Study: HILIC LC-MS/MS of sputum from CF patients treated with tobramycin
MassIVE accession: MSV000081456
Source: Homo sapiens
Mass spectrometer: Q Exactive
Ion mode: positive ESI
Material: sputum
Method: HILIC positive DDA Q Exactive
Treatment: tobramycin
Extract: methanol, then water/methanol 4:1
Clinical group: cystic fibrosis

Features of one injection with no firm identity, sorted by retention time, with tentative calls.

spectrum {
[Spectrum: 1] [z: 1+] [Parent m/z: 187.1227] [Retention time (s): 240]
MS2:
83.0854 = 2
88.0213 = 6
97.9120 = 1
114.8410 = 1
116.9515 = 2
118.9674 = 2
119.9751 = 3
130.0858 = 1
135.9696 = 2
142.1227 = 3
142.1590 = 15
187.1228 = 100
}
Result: Best ion formula, uncertain: C12H15N2+. A better scan would help confirm this.

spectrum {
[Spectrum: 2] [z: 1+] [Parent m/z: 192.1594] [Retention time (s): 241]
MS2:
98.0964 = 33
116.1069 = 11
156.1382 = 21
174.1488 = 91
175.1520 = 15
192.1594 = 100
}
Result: Main product ions: 174.1488 C9H20NO2+, 156.1382 C9H18NO+, 116.1069 C6H14NO+, 98.0964 C6H12N+. [M+H]+ of C9H21NO3, probably Triisopropanolamine, CC(O)CN(CC(C)O)CC(C)O. Class: Organonitrogen compounds. Estimated probability 0.85.
Candidates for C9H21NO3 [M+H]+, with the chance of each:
- Triisopropanolamine, CC(O)CN(CC(C)O)CC(C)O 0.85
- something else 0.15

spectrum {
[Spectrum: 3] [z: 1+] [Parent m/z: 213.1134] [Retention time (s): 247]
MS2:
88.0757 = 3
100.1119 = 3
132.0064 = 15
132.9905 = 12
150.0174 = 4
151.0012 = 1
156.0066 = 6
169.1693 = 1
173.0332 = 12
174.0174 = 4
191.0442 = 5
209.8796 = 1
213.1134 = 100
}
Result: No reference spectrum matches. Formula: undetermined. Fragments with one fitting formula: 100.1119 C6H14N+.

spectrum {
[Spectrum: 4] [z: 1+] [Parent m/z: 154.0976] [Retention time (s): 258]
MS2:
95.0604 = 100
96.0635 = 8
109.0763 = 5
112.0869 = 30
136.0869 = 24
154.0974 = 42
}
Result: Peaks explained: 136.0869 C7H10N3+, 112.0869 C5H10N3+, 95.0604 C5H7N2+. [M+H]+ of C7H11N3O, probably N-Acetylhistamine, CC(=O)NCCc1c[nH]cn1. Estimated probability 0.88.
Candidates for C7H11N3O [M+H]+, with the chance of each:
- N-Acetylhistamine, CC(=O)NCCc1c[nH]cn1 0.88
- something else 0.12

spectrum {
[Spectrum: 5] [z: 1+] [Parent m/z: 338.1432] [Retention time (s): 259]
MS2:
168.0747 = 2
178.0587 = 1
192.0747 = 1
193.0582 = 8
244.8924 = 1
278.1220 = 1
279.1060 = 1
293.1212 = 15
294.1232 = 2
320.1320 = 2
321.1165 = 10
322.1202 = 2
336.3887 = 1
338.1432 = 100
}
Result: Likely N2-Acetyl-glutaminyl-glutamamide, CC(=O)NC(CCC(N)=O)C(=O)NC(CCC(N)=O)C(N)=O or a close isomer (C12H21N5O5, [M+Na]+). Class: Carboxylic acids and derivatives. Estimated probability 0.76.
Candidates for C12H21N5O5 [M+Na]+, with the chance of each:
- N2-Acetyl-glutaminyl-glutamamide, CC(=O)NC(CCC(N)=O)C(=O)NC(CCC(N)=O)C(N)=O 0.76
- something else 0.24

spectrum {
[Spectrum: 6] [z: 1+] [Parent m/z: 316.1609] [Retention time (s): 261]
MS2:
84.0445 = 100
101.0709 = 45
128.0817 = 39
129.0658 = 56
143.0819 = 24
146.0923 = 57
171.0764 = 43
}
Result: Fragments: 146.0923 C5H12N3O2+, 84.0445 C4H6NO+. Likely N2-Acetyl-glutaminyl-glutamamide, CC(=O)NC(CCC(N)=O)C(=O)NC(CCC(N)=O)C(N)=O or a close isomer (C12H21N5O5, [M+H]+). Class: Carboxylic acids and derivatives. Estimated probability 0.77.
Candidates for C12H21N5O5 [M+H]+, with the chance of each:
- N2-Acetyl-glutaminyl-glutamamide, CC(=O)NC(CCC(N)=O)C(=O)NC(CCC(N)=O)C(N)=O 0.77
- something else 0.23

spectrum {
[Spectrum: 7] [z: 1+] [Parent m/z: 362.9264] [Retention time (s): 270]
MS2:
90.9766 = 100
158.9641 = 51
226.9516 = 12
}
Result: Reads as salt cluster ion (C5H5O10Na6+). Estimated probability 0.94.

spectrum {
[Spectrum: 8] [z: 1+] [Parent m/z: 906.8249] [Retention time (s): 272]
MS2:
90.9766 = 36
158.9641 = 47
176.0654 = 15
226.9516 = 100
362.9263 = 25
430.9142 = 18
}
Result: Reads as salt cluster ion (C13H13O26Na14+). A better scan would help confirm this. Estimated probability 0.88.

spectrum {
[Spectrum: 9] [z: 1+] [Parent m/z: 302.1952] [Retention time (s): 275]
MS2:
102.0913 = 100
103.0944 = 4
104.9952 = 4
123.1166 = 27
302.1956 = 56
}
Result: Main product ions: 123.1166 C9H15+, 102.0913 C5H12NO+. Tentatively CC1(C)CC(OC(=O)CCC(=O)O)CC(C)(C)N1CCO (C15H27NO5, [M+H]+). Estimated probability 0.65.
Candidates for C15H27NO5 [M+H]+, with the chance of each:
- CC1(C)CC(OC(=O)CCC(=O)O)CC(C)(C)N1CCO 0.65
- CC1(C)CC(O)CC(C)(C)N1CCOC(=O)CCC(=O)O 0.05
- CCON1C(C)(C)CC(OC(=O)CCC(=O)O)CC1(C)C 0.04
- CC(O)N1C(C)(C)CC(OC(=O)CCC(=O)O)CC1(C)C 0.03
- something else 0.23

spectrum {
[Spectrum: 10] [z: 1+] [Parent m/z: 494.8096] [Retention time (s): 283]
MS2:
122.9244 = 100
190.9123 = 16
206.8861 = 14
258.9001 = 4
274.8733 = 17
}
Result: Likely inorganic or metal-containing ion. Estimated probability 0.80.

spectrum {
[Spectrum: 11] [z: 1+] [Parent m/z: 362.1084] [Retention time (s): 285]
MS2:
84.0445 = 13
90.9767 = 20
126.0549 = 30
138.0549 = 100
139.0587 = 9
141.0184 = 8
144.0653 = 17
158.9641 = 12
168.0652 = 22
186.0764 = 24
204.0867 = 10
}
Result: Fragments: 186.0764 C8H12NO4+, 168.0652 C8H10NO3+, 144.0653 C6H10NO3+, 138.0549 C7H8NO2+, 126.0549 C6H8NO2+, 84.0445 C4H6NO+. Tentatively CC(=O)NC1C(O)OC(CO)C(O)C1OC1OC(C(=O)O)=CC(O)C1O (C14H21NO11, [M+H-H2O]+). Class: Organooxygen compounds. Estimated probability 0.61.
Candidates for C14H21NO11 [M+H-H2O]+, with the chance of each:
- CC(=O)NC1C(O)OC(CO)C(O)C1OC1OC(C(=O)O)=CC(O)C1O 0.61
- CC(=O)NC1C(O)OC(CO)C(OC2OC(C(=O)O)=CC(O)C2O)C1O 0.09
- CC(=O)NC(C=O)C(OC1OC(C(=O)O)=CC(O)C1O)C(O)C(O)CO 0.07
- CC(=O)NC1C(OCC(O)C2OC(=O)C(O)=C2O)OC(CO)C(O)C1O 0.06
- something else 0.17

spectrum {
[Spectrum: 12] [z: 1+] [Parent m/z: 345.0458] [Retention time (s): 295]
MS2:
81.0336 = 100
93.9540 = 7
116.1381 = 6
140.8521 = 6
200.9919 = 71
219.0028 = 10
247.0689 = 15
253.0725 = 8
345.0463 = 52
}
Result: Likely Thymidine 5'-monophosphate, Cc1cn(C2CC(O)C(COP(=O)(O)O)O2)c(=O)nc1O or a close isomer (C10H15N2O8P, [M+Na]+). Class: Pyrimidine nucleotides. Estimated probability 0.85.
Candidates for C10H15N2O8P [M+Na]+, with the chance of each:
- Thymidine 5'-monophosphate, Cc1cn(C2CC(O)C(COP(=O)(O)O)O2)c(=O)nc1O 0.50
- something else 0.50

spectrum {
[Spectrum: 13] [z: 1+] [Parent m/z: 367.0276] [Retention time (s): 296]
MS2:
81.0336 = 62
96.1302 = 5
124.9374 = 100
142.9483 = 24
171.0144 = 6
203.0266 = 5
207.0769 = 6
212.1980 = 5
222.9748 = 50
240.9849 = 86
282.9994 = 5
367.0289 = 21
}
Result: Likely inorganic or metal-containing ion. Estimated probability 0.80.

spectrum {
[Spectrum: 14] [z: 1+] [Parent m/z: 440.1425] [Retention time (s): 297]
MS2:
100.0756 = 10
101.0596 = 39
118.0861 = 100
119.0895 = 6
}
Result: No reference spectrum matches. Candidate ion formulas, none certain: C26H22N3O2S+ 0.58. If right, neutral C26H21N3O2S, [M+H]+. Assuming C26H22N3O2S+: assigned ions: 101.0596 C5H9O2+, 100.0756 C5H10NO+.

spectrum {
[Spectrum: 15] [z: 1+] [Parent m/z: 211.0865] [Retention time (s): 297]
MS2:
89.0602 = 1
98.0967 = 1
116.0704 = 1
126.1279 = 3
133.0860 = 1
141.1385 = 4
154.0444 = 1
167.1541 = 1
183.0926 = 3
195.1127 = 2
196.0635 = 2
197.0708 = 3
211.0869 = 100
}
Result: Peaks explained: 197.0708 C12H9N2O+, 183.0926 C12H11N2+. Best ion formula, uncertain: C13H11N2O+.

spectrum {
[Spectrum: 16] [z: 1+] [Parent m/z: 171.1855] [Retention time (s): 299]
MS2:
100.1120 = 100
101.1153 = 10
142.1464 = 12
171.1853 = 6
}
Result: Likely formula C10H22N2 ([M+H]+, ion C10H23N2+). Estimated probability 0.87.

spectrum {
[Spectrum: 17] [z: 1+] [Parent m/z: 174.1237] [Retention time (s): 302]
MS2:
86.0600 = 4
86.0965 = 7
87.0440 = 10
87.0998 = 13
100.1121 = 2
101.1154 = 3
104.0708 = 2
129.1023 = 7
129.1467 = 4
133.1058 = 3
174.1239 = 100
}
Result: Fragments: 129.1023 C6H13N2O+, 87.0440 C4H7O2+, 86.0965 C5H12N+, 86.0600 C4H8NO+. Best ion formula, uncertain: C7H16N3O2+. Estimated probability 0.51.

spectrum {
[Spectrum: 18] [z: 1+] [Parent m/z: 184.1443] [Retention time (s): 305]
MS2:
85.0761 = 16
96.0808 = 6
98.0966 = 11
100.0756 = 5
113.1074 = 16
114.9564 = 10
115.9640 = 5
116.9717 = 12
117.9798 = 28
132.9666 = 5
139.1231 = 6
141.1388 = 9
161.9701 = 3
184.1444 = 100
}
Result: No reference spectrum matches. Formula: undetermined. Neutral losses: HNCO to 141.1388, CH3NO to 139.1231. Fragments with one fitting formula: 141.1388 C8H17N2+, 113.1074 C6H13N2+, 98.0966 C6H12N+, 96.0808 C6H10N+, 85.0761 C4H9N2+.

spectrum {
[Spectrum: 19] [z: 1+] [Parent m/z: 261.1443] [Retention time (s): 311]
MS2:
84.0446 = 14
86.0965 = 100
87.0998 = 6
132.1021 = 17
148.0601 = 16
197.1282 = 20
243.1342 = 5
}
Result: Fragments: 197.1282 C10H17N2O2+, 148.0601 C5H10NO4+, 132.1021 C6H14NO2+, 86.0965 C5H12N+. Likely Leu-Glu, CC(C)CC(N)C(=O)NC(CCC(=O)O)C(=O)O or a close isomer (C11H20N2O5, [M+H]+). Class: Carboxylic acids and derivatives. Estimated probability 0.85.
Candidates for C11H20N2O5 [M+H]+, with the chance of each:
- Leu-Glu, CC(C)CC(N)C(=O)NC(CCC(=O)O)C(=O)O 0.85
- something else 0.15

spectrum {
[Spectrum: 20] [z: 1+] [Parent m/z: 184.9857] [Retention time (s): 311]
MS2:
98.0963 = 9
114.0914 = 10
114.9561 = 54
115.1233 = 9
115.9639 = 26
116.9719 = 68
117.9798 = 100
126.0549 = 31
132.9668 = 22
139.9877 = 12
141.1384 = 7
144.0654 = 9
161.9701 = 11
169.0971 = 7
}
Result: Likely inorganic or metal-containing ion. Estimated probability 0.80.

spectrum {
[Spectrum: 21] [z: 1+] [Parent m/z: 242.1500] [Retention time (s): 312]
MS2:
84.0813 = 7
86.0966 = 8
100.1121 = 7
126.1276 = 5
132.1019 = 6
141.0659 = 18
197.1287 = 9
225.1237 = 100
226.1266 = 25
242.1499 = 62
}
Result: Fragment formulas: 225.1237 C11H17N2O3+, 141.0659 C6H9N2O2+. Tentatively CC(C)CC1NC(=O)C(CCC(N)=O)NC1=O or a related isomer (C11H19N3O3, [M+H]+). Class: Carboxylic acids and derivatives. Estimated probability 0.69.
Candidates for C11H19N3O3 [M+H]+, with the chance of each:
- CC(C)CC1NC(=O)C(CCC(N)=O)NC1=O 0.69
- something else 0.31

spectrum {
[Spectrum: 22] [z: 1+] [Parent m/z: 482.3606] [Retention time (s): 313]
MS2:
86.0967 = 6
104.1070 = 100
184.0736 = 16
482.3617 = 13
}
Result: Main product ions: 184.0736 C5H15NO4P+, 104.1070 C5H14NO+, 86.0967 C5H12N+. Probably LPC O-16:0, C24H52NO6P, as [M+H]+. Estimated probability 0.84.

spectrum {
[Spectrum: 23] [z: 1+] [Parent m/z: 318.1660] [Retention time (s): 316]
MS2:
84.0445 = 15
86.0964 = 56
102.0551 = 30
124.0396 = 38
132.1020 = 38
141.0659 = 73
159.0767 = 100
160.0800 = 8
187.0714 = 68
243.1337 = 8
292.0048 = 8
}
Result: Peaks explained: 159.0767 C6H11N2O3+, 141.0659 C6H9N2O2+. Tentatively Gly-Glu-Leu, CC(C)CC(NC(=O)C(CCC(=O)O)NC(=O)CN)C(=O)O or a related isomer (C13H23N3O6, [M+H]+). Class: Carboxylic acids and derivatives. Estimated probability 0.51.
Candidates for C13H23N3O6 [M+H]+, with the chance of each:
- Gly-Glu-Leu, CC(C)CC(NC(=O)C(CCC(=O)O)NC(=O)CN)C(=O)O 0.33
- Gly-Glu-Ile, CCC(C)C(NC(=O)C(CCC(=O)O)NC(=O)CN)C(=O)O 0.09
- something else 0.58

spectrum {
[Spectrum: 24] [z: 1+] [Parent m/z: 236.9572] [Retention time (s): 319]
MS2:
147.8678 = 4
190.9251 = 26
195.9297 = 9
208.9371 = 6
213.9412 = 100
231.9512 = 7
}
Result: Likely inorganic or metal-containing ion. Estimated probability 0.80.

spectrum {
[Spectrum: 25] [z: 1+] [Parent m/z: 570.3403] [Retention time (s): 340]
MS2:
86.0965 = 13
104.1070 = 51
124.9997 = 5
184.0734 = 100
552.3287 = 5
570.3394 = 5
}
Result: Fragment formulas: 184.0734 C5H15NO4P+, 104.1070 C5H14NO+, 86.0965 C5H12N+. Tentatively the lipid LPC 18:1;O3 (C26H52NO10P, [M+H]+). Estimated probability 0.95.

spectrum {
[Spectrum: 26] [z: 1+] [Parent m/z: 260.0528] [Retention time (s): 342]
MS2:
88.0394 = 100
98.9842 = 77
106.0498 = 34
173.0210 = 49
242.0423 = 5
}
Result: Peaks explained: 98.9842 H4O4P+, 88.0394 C3H6NO2+. [M+H]+ of C6H14NO8P, probably glycero-3-phosphoserine, NC(COP(=O)(O)OCC(O)CO)C(=O)O. Class: Glycerophospholipids. Estimated probability 0.75.
Candidates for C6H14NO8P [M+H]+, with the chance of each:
- glycero-3-phosphoserine, NC(COP(=O)(O)OCC(O)CO)C(=O)O 0.75
- NC(COP(=O)(O)OC(CO)CO)C(=O)O 0.05
- something else 0.20

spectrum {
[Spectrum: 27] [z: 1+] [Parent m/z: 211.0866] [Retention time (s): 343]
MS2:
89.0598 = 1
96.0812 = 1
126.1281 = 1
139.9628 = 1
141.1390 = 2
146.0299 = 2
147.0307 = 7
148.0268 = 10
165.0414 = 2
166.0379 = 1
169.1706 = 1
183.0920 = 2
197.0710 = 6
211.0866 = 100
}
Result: Fragment formulas: 197.0710 C12H9N2O+, 183.0920 C12H11N2+. Best ion formula, uncertain: C13H11N2O+.

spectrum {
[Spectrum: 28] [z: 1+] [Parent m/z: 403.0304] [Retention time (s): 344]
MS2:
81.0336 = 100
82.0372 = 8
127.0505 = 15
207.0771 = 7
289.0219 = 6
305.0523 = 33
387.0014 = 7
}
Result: Main product ions: 305.0523 C10H14N2O7P+, 289.0219 C9H10N2O7P+, 127.0505 C5H7N2O2+, 81.0336 C5H5O+. Tentatively TDP, Cc1cn(C2CC(O)C(COP(=O)(O)OP(=O)(O)O)O2)c(=O)[nH]c1=O (C10H16N2O11P2, [M+H]+). Class: Pyrimidine nucleotides. Estimated probability 0.67.
Candidates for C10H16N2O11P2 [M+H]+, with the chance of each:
- TDP, Cc1cn(C2CC(O)C(COP(=O)(O)OP(=O)(O)O)O2)c(=O)[nH]c1=O 0.67
- Thymidine-3',5'-diphosphate, Cc1cn(C2CC(OP(=O)(O)O)C(COP(=O)(O)O)O2)c(=O)[nH]c1=O 0.15
- NOC1=NC(=O)C(C2CC(O)C(COP(=O)(O)OP(=O)(O)O)O2)C=C1 0.05
- Cc1cn(C2CC(O)C(C(OP(=O)(O)O)P(=O)(O)O)O2)c(=O)[nH]c1=O 0.04
- something else 0.09

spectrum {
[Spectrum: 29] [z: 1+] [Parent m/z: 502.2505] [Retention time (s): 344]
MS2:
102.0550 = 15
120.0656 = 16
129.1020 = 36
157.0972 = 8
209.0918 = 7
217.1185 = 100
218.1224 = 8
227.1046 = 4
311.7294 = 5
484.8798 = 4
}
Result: Fragment formulas: 217.1185 C9H17N2O4+, 129.1020 C6H13N2O+. Likely formula C21H35N5O9 ([M+H]+, ion C21H36N5O9+). Class: Polypeptides. Estimated probability 0.74.
